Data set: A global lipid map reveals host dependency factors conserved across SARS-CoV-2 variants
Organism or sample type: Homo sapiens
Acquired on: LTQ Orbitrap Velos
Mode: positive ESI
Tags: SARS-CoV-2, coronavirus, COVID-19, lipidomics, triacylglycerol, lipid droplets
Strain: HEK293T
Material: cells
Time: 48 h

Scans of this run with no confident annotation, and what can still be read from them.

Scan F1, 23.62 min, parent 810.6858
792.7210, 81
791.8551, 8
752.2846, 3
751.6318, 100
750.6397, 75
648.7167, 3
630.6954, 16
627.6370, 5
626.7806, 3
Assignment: Best ion formula, uncertain: C48H92NO8+.

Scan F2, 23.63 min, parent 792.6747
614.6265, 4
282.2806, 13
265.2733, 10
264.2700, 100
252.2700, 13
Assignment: Probably HexCer 42:2;O2, C48H91NO8, as [M+H-H2O]+. (p = 0.82).
Peak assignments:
- 252.2700 C17H34N+
- 264.2700 C18H34N+
- 282.2806 C18H36NO+

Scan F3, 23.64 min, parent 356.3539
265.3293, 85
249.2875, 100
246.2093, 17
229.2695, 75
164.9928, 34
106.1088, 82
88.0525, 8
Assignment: Composition C22H46NO2+; not identified further. Some main peaks are unassigned, so the spectrum may be mixed.

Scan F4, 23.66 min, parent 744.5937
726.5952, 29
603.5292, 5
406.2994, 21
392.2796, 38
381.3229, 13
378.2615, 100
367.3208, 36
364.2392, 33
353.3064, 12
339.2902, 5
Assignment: Best ion formula, uncertain: C42H83NO7P+.

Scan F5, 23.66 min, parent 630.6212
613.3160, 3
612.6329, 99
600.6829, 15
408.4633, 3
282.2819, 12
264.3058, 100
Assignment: Composition C42H80NO2+; not identified further. A better scan would help confirm this. Some main peaks are unassigned, so the spectrum may be mixed.

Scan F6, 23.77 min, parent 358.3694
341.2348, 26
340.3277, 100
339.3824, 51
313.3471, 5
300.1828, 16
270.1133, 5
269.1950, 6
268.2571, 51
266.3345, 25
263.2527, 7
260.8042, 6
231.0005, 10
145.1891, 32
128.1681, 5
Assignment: Best ion formula, uncertain: C22H48NO2+. Some main peaks are unassigned, so the spectrum may be mixed.

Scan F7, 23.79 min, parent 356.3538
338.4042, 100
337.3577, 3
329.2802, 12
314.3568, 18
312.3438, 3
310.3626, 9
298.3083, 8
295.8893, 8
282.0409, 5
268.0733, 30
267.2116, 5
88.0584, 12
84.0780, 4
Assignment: Composition C22H46NO2+; not identified further. Some main peaks are unassigned, so the spectrum may be mixed.

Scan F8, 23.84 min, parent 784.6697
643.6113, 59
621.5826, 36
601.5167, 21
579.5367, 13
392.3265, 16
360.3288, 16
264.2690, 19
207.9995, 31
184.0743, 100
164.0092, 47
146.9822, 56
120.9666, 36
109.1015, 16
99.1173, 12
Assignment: Fragments with one fitting formula: 109.1015 C8H13+, 99.1173 C7H15+. No confident formula. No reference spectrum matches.

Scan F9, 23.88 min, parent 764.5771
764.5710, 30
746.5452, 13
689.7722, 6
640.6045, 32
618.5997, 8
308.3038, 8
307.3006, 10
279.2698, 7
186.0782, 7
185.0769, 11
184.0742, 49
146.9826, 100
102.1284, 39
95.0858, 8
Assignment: Fragments with one fitting formula: 102.1284 C6H16N+, 95.0858 C7H11+. No confident formula. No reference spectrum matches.

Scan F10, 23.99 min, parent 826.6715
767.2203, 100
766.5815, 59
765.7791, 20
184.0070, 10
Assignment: Best ion formula, uncertain: C48H93NO7P+. A better scan would help confirm this. Some main peaks are unassigned, so the spectrum may be mixed.

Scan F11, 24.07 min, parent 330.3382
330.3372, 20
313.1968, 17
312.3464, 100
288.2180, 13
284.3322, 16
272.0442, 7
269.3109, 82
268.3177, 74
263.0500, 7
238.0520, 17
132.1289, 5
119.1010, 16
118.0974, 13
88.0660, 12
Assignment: Best ion formula, uncertain: C20H44NO2+. Some main peaks are unassigned, so the spectrum may be mixed.

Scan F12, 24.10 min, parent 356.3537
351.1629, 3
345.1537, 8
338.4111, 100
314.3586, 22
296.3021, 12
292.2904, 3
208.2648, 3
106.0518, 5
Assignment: Composition C22H46NO2+; not identified further. Some main peaks are unassigned, so the spectrum may be mixed.

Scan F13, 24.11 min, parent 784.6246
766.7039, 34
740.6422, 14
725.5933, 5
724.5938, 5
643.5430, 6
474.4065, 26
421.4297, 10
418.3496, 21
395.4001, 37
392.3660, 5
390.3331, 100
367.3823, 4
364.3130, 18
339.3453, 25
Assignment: Best ion formula, uncertain: C45H87NO7P+.

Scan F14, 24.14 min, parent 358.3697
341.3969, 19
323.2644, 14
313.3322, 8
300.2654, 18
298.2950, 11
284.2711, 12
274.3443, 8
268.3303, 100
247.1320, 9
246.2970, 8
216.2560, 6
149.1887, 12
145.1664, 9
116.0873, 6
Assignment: Best ion formula, uncertain: C22H48NO2+.

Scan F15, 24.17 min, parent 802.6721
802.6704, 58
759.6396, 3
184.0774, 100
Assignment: Likely formula C46H92NO7P ([M+H]+, ion C46H93NO7P+). (p = 0.82).
Peak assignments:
- 184.0774 C12H10NO+
- 802.6704 precursor
